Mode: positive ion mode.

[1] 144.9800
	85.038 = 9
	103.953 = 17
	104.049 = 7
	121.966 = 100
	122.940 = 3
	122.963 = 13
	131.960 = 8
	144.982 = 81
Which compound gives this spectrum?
Reads as inorganic or metal-containing ion. This scan alone may not settle the call. Confidence 0.64. RT 10.0 min.

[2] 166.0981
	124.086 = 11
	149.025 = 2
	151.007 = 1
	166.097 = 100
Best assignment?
C8H12N3O+; most likely C8H11N3O as [M+H]+. No structure assigned. This scan alone may not settle the call. Confidence 0.79. RT 9.5 min.
Peak formulas, by exact mass: m/z 124.086 C6H10N3+; m/z 166.097 C8H12N3O+ (precursor)

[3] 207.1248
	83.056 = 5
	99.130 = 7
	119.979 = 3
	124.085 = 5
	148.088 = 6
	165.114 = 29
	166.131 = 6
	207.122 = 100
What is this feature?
C10H15N4O+; most likely C10H14N4O as [M+H]+. No structure assigned. RT 8.9 min.

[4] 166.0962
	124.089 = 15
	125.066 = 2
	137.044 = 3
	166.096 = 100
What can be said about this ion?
Best ion formula, uncertain: C8H12N3O+. This scan alone may not settle the call. RT 8.8 min.

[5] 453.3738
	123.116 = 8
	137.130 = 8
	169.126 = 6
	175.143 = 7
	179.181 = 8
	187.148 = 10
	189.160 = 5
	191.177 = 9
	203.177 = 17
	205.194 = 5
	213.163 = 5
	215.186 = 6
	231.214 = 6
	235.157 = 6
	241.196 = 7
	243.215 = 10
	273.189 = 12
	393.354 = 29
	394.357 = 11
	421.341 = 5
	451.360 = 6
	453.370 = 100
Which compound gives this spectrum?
Best ion formula, uncertain: C31H49O2+. RT 8.8 min.

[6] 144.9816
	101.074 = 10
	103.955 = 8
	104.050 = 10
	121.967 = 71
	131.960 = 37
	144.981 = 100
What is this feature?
Best ion formula, uncertain: C2H7ClO3P+. Some main peaks are unassigned, so the spectrum may be mixed. RT 9.6 min.

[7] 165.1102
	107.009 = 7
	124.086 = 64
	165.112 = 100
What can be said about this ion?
Best ion formula, uncertain: C6H14N4Na+. This scan alone may not settle the call. Confidence 0.67. RT 9.1 min.
Peak formulas, by exact mass: m/z 124.086 C6H10N3+; m/z 165.112 C6H14N4Na+ (precursor)

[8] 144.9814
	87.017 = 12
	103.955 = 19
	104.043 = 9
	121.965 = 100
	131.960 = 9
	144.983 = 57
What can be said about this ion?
Best ion formula, uncertain: C2H7ClO3P+. This scan alone may not settle the call. Some main peaks are unassigned, so the spectrum may be mixed. RT 9.8 min.

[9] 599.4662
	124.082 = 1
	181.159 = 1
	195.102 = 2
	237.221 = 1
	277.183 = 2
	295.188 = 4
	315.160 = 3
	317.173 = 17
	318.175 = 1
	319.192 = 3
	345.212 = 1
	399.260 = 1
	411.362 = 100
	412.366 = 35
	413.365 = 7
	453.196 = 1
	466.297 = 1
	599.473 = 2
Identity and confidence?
C38H63O5+; most likely C38H62O5 as [M+H]+. No structure assigned. Confidence 0.74. RT 9.0 min.
Chance of each structure for C38H62O5 [M+H]+: CCC(CCC(C)C1CCC2C3C(=O)C=C4CC(OC(=O)CCCCCCCC(=O)O)CCC4(C)C3CCC12C)C(C)C (in silico) 0.15; not listed 0.85
Peak formulas, by exact mass: m/z 295.188 C17H27O4+; m/z 317.173 C19H25O4+; m/z 411.362 C29H47O+

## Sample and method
Sample origin: Homo sapiens
MS platform: maXis
Preparation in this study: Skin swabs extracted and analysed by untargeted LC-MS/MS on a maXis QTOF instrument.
Sample: clinical group: psoriasis; material: skin swab
Data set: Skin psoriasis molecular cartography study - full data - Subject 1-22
Tags: Skin, Psoriasis
Repository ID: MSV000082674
